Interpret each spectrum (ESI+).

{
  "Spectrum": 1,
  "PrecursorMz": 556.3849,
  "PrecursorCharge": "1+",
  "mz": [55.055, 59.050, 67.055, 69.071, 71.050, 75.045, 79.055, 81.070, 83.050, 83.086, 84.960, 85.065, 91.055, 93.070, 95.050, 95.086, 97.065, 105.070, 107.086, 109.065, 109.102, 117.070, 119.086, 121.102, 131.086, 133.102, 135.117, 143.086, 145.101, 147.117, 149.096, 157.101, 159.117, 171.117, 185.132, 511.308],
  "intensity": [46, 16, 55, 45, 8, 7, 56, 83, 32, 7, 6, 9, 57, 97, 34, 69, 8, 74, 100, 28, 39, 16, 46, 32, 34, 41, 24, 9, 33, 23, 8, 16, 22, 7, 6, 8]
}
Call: Low-mass fragments fit 171.117 C13H15+, 159.117 C12H15+, 157.101 C12H13+, 149.096 C10H13O+, 147.117 C11H15+, 145.101 C11H13+, 143.086 C11H11+, 135.117 C10H15+, 133.102 C10H13+, 131.086 C10H11+, 119.086 C9H11+, 117.070 C9H9+, 109.102 C8H13+, 109.065 C7H9O+, 107.086 C8H11+, 105.070 C8H9+, 97.065 C6H9O+, 95.086 C7H11+, 95.050 C6H7O+, 93.070 C7H9+, 91.055 C7H7+, 85.065 C5H9O+, 83.086 C6H11+, 83.050 C5H7O+, 81.070 C6H9+, 79.055 C6H7+, 75.045 C3H7O2+, 71.050 C4H7O+, 69.071 C5H9+, 67.055 C5H7+, 59.050 C3H7O+. Formula: undetermined. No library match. Elutes at 5.9 min.

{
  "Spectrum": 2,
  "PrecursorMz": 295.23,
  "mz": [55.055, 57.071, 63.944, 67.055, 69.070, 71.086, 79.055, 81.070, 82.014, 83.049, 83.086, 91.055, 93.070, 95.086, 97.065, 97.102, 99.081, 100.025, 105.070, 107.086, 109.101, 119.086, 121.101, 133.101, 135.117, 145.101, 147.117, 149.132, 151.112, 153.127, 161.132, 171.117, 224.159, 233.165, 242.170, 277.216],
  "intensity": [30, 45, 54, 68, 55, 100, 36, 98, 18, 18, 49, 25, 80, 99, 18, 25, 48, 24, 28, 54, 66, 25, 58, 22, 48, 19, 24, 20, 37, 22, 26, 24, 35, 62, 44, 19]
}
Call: Low-mass fragments fit 95.086 C7H11+, 93.070 C7H9+, 91.055 C7H7+, 83.086 C6H11+, 83.049 C5H7O+, 81.070 C6H9+, 79.055 C6H7+, 71.086 C5H11+, 69.070 C5H9+, 67.055 C5H7+. Formula: undetermined. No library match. Elutes at 5.9 min.

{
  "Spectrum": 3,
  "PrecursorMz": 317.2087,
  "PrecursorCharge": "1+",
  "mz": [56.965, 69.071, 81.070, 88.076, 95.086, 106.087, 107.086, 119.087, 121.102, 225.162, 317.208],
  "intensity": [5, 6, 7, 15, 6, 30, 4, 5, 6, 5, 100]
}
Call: Low-mass fragments fit 107.086 C8H11+, 106.087 C4H12NO2+, 95.086 C7H11+, 88.076 C4H10NO+, 81.070 C6H9+. Formula: undetermined. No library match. Elutes at 5.9 min.

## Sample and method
Sample origin: Euphorbiaceae
Mass spectrometer: Q-Exactive Plus
Preparation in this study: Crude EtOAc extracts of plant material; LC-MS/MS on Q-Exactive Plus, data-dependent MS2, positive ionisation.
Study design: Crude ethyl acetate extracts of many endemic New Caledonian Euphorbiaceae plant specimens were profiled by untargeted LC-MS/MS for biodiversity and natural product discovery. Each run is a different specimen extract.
Run details: method: Q-Exactive Plus, ddMS2, positive mode; extract: ethyl acetate; material: plant crude extract; setting: New Caledonia
Study: New Caledonian Euphorbiaceae part2
